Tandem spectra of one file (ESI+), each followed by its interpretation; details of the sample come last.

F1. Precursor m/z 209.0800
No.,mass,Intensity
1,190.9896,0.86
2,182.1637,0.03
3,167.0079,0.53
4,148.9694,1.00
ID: Ion formula probably C11H13O4+. A better scan would help confirm this. Much of the strong signal is not assigned to this ion. tR 28.7 min.

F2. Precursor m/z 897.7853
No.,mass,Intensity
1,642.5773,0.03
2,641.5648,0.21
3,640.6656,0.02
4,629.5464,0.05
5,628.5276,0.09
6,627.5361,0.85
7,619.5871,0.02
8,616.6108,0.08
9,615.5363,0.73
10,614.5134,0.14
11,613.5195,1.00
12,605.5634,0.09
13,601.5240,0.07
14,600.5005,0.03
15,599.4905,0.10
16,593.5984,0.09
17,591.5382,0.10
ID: Ion formula probably C56H106NaO6+. A better scan would help confirm this. tR 28.7 min.

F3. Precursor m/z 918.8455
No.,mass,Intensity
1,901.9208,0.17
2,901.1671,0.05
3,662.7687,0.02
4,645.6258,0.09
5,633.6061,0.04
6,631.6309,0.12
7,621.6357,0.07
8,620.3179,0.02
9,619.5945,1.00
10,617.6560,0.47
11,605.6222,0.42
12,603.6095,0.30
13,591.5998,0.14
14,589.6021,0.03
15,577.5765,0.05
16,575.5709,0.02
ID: Ion formula probably C58H112NO6+. tR 28.8 min.

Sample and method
Source: Homo sapiens
MS platform: LTQ Velos ETD
Material: blood plasma
Method: LC-MS/MS lipidomics positive mode
Clinical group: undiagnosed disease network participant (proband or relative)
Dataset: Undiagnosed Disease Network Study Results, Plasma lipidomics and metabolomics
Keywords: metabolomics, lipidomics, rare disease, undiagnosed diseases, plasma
